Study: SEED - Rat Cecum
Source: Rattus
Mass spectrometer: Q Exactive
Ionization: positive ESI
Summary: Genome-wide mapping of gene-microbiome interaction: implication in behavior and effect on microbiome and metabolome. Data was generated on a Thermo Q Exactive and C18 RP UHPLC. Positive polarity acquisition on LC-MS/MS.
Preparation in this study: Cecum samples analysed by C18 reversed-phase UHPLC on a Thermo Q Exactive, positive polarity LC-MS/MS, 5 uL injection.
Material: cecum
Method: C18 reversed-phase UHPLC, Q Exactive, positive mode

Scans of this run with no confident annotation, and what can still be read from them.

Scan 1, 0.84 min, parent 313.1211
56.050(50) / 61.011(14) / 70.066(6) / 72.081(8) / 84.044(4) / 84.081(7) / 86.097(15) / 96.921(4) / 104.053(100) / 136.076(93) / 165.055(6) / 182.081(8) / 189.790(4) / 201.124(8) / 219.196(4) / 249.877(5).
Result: [M+H]+ of C14H20N2O4S; probably Methionyl-tyrosine, CSCCC(N)C(=O)NC(Cc1ccc(O)cc1)C(=O)O or a near isomer.
Structure candidates for C14H20N2O4S [M+H]+, most likely first: Methionyl-tyrosine, CSCCC(N)C(=O)NC(Cc1ccc(O)cc1)C(=O)O (0.74) | Tyr-Met, CSCCC(NC(=O)C(N)Cc1ccc(O)cc1)C(=O)O (0.03) | not listed (0.23)
Annotated peaks: 56.050 C3H6N+ | 61.011 C2H5S+ | 70.066 C4H8N+ | 72.081 C4H10N+ | 84.081 C5H10N+ | 86.097 C5H12N+ | 104.053 C4H10NS+ | 136.076 C8H10NO+ | 165.055 C9H9O3+ | 182.081 C9H12NO3+ | 201.124 C9H17N2O3+

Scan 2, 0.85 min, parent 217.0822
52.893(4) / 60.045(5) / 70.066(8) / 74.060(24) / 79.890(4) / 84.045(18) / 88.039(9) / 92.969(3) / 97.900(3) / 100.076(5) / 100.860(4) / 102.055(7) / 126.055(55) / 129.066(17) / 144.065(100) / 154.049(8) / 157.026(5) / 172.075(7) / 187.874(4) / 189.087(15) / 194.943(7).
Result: Tentative composition C8H13N2O5+. May be an in-source fragment.
Annotated peaks: 60.045 C2H6NO+ | 70.066 C4H8N+ | 74.060 C3H8NO+ | 84.045 C4H6NO+ | 88.039 C3H6NO2+ | 100.076 C5H10NO+ | 102.055 C4H8NO2+ | 126.055 C6H8NO2+ (loss of C2H5NO3) | 129.066 C5H9N2O2+ (loss of C3H4O3) | 144.065 C6H10NO3+ (loss of C2H3NO2) | 154.049 C7H8NO3+ (loss of CH5NO2) | 189.087 C7H13N2O4+ (loss of CO)

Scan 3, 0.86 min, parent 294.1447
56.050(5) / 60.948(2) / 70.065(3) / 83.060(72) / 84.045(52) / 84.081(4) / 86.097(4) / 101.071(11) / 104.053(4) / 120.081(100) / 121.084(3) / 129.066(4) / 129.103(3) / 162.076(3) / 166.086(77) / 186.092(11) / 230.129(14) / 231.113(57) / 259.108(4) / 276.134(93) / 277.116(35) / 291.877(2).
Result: Tentatively Gln-Phe, NC(=O)CCC(N)C(=O)NC(Cc1ccccc1)C(=O)O or a related isomer (C14H19N3O4, [M+H]+). Likely class: Carboxylic acids and derivatives.
Structure candidates for C14H19N3O4 [M+H]+, most likely first: Gln-Phe, NC(=O)CCC(N)C(=O)NC(Cc1ccccc1)C(=O)O (0.70) | not listed (0.30)
Annotated peaks: 56.050 C3H6N+ | 83.060 C4H7N2+ | 84.045 C4H6NO+ | 84.081 C5H10N+ | 86.097 C5H12N+ | 101.071 C4H9N2O+ | 120.081 C8H10N+ | 166.086 C9H12NO2+ | 186.092 C12H12NO+ | 230.129 C13H16N3O+ (loss of CH2O2 + H2O) | 231.113 C13H15N2O2+ (loss of CH5NO2) | 259.108 C14H15N2O3+ (loss of H2O + NH3) | 276.134 C14H18N3O3+ (loss of H2O)
